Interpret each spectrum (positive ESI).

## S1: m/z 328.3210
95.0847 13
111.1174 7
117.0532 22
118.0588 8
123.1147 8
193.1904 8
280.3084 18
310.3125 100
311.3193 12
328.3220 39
Likely formula C20H41NO2 ([M+H]+, ion C20H42NO2+). It comes off at 6.2 min.

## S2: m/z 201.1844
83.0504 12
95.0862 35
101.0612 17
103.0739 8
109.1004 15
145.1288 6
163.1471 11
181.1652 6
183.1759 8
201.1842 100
Likely formula C12H24O2 ([M+H]+, ion C12H25O2+). It comes off at 6.2 min.

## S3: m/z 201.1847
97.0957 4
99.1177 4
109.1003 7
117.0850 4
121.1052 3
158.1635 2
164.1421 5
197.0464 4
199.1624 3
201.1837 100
Best ion formula, uncertain: C12H25O2+. It comes off at 6.2 min.

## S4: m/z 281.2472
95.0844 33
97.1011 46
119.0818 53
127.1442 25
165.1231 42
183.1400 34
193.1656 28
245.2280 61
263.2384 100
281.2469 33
The ion is C18H33O2+. Much of the strong signal is not assigned to this ion. It comes off at 6.3 min.

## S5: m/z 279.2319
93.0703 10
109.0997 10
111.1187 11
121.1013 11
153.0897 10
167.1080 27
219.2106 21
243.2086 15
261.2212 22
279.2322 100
The ion is C18H31O2+. It comes off at 6.2 min.

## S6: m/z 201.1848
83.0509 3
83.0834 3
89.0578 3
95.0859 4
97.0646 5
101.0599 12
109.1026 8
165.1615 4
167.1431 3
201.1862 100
The ion is C12H25O2+. A better scan would help confirm this. It comes off at 6.2 min.

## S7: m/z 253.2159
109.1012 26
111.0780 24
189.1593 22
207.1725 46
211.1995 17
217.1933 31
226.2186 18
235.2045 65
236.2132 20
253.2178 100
The ion is C16H29O2+. It comes off at 6.3 min.

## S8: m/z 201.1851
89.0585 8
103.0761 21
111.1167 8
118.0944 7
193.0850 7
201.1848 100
Likely formula C12H24O2 ([M+H]+, ion C12H25O2+). It comes off at 6.3 min.
Candidates for C12H24O2 [M+H]+, with the chance of each: Decyl acetate, CCCCCCCCCCOC(C)=O, p=38%; Methyl undecanoate, CCCCCCCCCCC(=O)OC, p=10%; Dodecanoic acid, CCCCCCCCCCCC(=O)O, p=7%; something else, p=45%
Peak assignments: 103.0761 = C5H11O2+ (C7H14 lost); 111.1167 = C8H15+ (C4H10O2 lost); 201.1848 = precursor

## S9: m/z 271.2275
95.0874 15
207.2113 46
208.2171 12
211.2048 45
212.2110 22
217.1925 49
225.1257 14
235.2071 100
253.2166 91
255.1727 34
Best ion formula, uncertain: C16H31O3+. It comes off at 6.3 min.

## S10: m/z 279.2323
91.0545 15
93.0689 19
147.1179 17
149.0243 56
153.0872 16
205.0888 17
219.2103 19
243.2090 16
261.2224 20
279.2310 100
The ion is C18H31O2+. It comes off at 6.3 min.

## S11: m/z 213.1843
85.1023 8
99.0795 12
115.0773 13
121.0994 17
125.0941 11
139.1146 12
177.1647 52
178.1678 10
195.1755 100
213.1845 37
The ion is C13H25O2+. A better scan would help confirm this. It comes off at 6.2 min.

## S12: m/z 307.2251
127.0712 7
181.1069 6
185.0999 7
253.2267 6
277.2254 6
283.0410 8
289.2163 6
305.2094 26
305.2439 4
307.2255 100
The ion is C17H32NaO3+. This ion alone may not settle the call. It comes off at 6.3 min.

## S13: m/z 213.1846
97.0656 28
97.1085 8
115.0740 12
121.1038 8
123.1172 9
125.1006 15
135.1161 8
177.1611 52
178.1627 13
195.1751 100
Likely delta-Tridecalactone, CCCCCCCCC1CCCC(=O)O1 or a close isomer (C13H24O2, [M+H]+). Class: Lactones. A better scan would help confirm this. It comes off at 6.2 min.
Candidates for C13H24O2 [M+H]+, with the chance of each: delta-Tridecalactone, CCCCCCCCC1CCCC(=O)O1, p=40%; 6-heptyl-5-methyloxan-2-one, CCCCCCCC1OC(=O)CCC1C, p=4%; 8-hexyloxocan-2-one, CCCCCCC1CCCCCC(=O)O1, p=3%; something else, p=53%
Peak assignments: 97.0656 = C6H9O+; 115.0740 = C6H11O2+ (C7H14 lost); 123.1172 = C9H15+ (C4H10O2 lost); 135.1161 = C10H15+ (C3H10O2 lost); 195.1751 = C13H23O+ (H2O lost)

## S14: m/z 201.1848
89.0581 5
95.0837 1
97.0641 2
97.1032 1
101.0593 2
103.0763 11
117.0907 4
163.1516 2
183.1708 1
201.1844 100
Likely formula C12H24O2 ([M+H]+, ion C12H25O2+). Class: Fatty Acyls. It comes off at 6.3 min.
Candidates for C12H24O2 [M+H]+, with the chance of each: Dodecanoic acid, CCCCCCCCCCCC(=O)O, p=30%; something else, p=70%
Peak assignments: 97.0641 = C6H9O+; 101.0593 = C5H9O2+; 103.0763 = C5H11O2+ (C7H14 lost); 117.0907 = C6H13O2+ (C6H12 lost); 201.1844 = precursor

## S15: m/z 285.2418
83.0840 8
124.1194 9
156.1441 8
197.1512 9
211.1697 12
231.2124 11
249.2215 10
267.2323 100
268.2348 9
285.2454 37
Likely formula C17H32O3 ([M+H]+, ion C17H33O3+). It comes off at 6.2 min.
Peak assignments: 83.0840 = C6H11+; 211.1697 = C13H23O2+ (C4H10O lost); 249.2215 = C17H29O+ (2 H2O lost); 267.2323 = C17H31O2+ (H2O lost)

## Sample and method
Sample origin: Homo sapiens
Mass spectrometer: maXis
Preparation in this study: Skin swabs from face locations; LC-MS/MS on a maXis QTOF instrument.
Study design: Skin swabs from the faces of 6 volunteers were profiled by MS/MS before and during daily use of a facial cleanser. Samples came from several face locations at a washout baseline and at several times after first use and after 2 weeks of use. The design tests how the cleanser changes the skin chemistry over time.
Run details: treatment: Colgate facial cleanser; material: facial skin swab; time: day 14, 88 hours after use
Study: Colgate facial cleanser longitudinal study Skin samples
Keywords: Facial cleanser, skin, temporal
